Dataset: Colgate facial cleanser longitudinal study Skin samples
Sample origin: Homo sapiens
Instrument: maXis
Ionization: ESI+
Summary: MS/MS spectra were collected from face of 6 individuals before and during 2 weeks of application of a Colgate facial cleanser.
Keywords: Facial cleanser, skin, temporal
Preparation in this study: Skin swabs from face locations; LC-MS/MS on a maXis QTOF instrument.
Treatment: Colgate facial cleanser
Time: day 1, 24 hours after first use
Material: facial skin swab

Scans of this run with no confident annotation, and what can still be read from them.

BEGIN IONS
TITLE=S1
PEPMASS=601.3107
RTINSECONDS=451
125.104 2
155.070 3 C8H11O3+
179.064 4
184.099 2
223.132 2 C13H19O3+
233.098 2 C8H18NaO6+
241.017 3
259.030 8
307.186 2 C16H28NaO4+
315.095 31 C12H21NaO6P+
362.301 2
363.161 2
371.126 3
397.168 2
443.176 3 C19H33NaO8P+ (C9H18O2 lost)
471.174 5 C20H33NaO9P+ (C8H18O lost)
490.190 3
499.243 6
500.238 3
501.251 3
527.238 8 C24H41NaO9P+ (C4H10O lost)
543.378 2
545.249 9 C24H43NaO10P+ (C4H8 lost)
581.448 2
598.374 2
598.489 3
599.407 7
601.309 100 precursor
END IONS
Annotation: Likely formula C28H51O10P ([M+Na]+, ion C28H51NaO10P+). This scan alone may not settle the call.

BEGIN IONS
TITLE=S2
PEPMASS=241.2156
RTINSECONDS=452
81.070 5 C6H9+ (C9H20O2 lost)
83.049 5 C5H7O+ (C10H22O lost)
93.073 6
95.086 8 C7H11+ (C8H18O2 lost)
97.065 8 C6H9O+ (C9H20O lost)
97.099 10
98.106 5
107.086 6 C8H11+ (C7H18O2 lost)
111.078 8
111.116 15 C8H15+ (C7H14O2 lost)
121.098 15
125.137 5
126.100 5
129.092 8 C7H13O2+ (C8H16 lost)
135.108 4
139.111 6 C9H15O+ (C6H14O lost)
149.129 8
153.124 4
157.122 7 C9H17O2+ (C6H12 lost)
171.138 5 C10H19O2+ (C5H10 lost)
177.164 8 C13H21+ (C2H8O2 lost)
191.180 73 C14H23+ (CH6O2 lost)
192.182 11
195.182 7
209.157 5
209.190 52 C14H25O+ (CH4O lost)
210.193 10
241.216 100 precursor
END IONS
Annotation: Tentatively the lipid FA 14:1 methyl ester (C15H28O2, [M+H]+).

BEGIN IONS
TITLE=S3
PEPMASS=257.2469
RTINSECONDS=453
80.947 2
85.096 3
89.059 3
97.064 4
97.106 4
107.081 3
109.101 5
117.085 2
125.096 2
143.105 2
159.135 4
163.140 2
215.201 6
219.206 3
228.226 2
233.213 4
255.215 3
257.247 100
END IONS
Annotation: Likely formula C16H32O2 ([M+H]+, ion C16H33O2+).

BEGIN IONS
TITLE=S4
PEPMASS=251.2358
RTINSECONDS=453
95.084 9 C7H11+ (C10H20O lost)
121.104 8
149.132 7 C11H17+ (C6H14O lost)
151.110 6 C10H15O+ (C7H16 lost)
169.155 6
233.224 19 C17H29+ (H2O lost)
235.133 6
251.236 100 precursor
END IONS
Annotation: Composition C17H31O+; not identified further.

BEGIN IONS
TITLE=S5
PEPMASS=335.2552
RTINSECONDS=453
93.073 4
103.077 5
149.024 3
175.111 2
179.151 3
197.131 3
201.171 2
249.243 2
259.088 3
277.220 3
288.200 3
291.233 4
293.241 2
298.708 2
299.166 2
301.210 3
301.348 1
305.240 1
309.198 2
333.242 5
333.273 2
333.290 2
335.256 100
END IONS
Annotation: Best ion formula, uncertain: C21H35O3+. This scan alone may not settle the call.

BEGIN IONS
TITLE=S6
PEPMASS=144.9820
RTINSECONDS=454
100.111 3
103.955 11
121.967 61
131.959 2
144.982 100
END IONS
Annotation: Best ion formula, uncertain: C2H7ClO3P+. This scan alone may not settle the call.

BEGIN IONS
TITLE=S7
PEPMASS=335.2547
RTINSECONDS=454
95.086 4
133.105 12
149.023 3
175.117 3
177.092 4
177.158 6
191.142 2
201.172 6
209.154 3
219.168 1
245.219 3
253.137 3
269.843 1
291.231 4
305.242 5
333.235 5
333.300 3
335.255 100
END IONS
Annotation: Best ion formula, uncertain: C21H35O3+. This scan alone may not settle the call.

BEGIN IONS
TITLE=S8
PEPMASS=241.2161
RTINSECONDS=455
85.103 3
87.079 2
93.071 2
95.085 8 C7H11+ (C8H18O2 lost)
97.067 4
97.098 2
101.063 3
107.087 2
109.103 6
111.079 6 C7H11O+ (C8H18O lost)
111.118 4
121.103 6
124.120 2
125.094 6
125.127 3
135.122 3
139.112 2
143.108 3
149.130 4
167.184 3
177.163 2
191.181 48
192.181 7
199.167 4
200.205 3
209.190 74 C14H25O+ (CH4O lost)
210.192 7
241.216 100 precursor
END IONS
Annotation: Likely formula C15H28O2 ([M+H]+, ion C15H29O2+). This scan alone may not settle the call.

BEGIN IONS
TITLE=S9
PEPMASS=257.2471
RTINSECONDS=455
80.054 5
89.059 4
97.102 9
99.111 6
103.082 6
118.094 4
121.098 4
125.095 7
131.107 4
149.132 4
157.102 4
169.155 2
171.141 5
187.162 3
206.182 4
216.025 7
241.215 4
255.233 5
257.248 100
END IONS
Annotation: Likely formula C16H32O2 ([M+H]+, ion C16H33O2+).

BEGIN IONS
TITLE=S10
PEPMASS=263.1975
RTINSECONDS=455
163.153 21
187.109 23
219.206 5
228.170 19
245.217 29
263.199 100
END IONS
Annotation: Composition C15H28NaO2+; not identified further. This ion alone may not settle the call.

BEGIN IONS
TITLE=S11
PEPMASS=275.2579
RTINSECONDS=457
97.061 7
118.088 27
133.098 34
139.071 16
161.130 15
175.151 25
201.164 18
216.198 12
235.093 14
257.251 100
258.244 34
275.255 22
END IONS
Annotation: Best ion formula, uncertain: C16H35O3+. This scan alone may not settle the call.

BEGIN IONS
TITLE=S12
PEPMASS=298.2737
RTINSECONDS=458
89.058 2
95.085 4
103.076 2
109.102 3
239.236 38 C16H31O+ (C2H5NO lost)
240.241 8
257.246 100 C16H33O2+ (C2H3N lost)
258.251 17
275.256 14
276.261 2
END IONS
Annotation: Best ion formula, uncertain: C18H36NO2+. This scan alone may not settle the call.

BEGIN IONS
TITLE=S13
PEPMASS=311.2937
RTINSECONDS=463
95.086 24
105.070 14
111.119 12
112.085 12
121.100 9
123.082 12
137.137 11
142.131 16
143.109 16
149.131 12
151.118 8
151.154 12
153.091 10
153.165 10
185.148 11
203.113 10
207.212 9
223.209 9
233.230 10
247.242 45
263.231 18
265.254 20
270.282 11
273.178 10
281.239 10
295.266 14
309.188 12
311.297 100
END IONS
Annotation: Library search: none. Formula candidates: C20H39O2+ 0.36. Small ions: 105.070 C8H9+, 95.086 C7H11+.

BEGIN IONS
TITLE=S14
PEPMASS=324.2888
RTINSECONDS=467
95.084 5 C7H11+
97.067 5
97.103 8
99.080 8 C6H11O+
107.089 5
109.100 5 C8H13+
111.081 5 C7H11O+
121.101 5 C9H13+
129.091 11 C7H13O2+ (C13H25N lost)
137.133 7 C10H17+ (C10H21NO2 lost)
139.110 15 C9H15O+ (C11H23NO lost)
141.161 7
149.135 7
157.125 6
163.146 9 C12H19+ (C8H19NO2 lost)
181.158 7 C12H21O+ (C8H17NO lost)
185.149 10
191.187 8
195.177 6
199.170 9 C12H23O2+ (C8H15N lost)
227.199 6 C14H27O2+ (C6H11N lost)
247.242 30 C18H31+ (C2H7NO2 lost)
248.249 10
265.253 83 C18H33O+ (C2H5NO lost)
266.258 20
279.228 9
283.262 100 C18H35O2+ (C2H3N lost)
284.274 13
END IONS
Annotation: Best ion formula, uncertain: C20H38NO2+.

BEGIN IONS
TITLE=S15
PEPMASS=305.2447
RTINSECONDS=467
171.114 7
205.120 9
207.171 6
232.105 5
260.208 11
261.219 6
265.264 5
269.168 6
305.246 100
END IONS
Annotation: Best ion formula, uncertain: C20H33O2+. This scan alone may not settle the call.

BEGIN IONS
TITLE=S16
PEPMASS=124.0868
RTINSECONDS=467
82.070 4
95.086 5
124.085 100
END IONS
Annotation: Best ion formula, uncertain: C6H10N3+.

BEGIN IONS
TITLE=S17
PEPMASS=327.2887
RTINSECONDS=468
93.068 10
97.104 8
101.093 8
111.075 12
111.117 17 C8H15+
121.101 12 C9H13+
123.119 22
135.117 23 C10H15+ (C10H24O3 lost)
143.076 8
178.167 9
179.109 9
189.058 9
215.067 8
227.202 9
243.218 8
247.242 36 C18H31+ (C2H8O3 lost)
249.252 9
253.249 17
262.233 9
265.252 87 C18H33O+ (C2H6O2 lost)
266.253 18
281.252 15
282.257 14
283.261 12 C18H35O2+ (C2H4O lost)
299.258 100 C18H35O3+ (C2H4 lost)
300.260 20
309.279 22 C20H37O2+ (H2O lost)
327.291 82 precursor
END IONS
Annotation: Tentatively the lipid FA 18:1 ester of ethylene glycol (C20H38O3, [M+H]+).

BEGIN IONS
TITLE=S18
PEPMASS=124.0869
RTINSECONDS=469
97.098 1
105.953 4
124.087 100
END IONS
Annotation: Best ion formula, uncertain: C6H10N3+.

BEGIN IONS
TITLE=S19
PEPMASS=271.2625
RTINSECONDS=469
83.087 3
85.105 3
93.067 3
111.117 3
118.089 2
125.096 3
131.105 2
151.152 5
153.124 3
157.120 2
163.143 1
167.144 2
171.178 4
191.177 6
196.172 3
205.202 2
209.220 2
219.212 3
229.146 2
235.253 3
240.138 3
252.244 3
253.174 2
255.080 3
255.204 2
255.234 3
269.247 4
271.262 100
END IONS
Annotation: Likely formula C17H34O2 ([M+H]+, ion C17H35O2+).
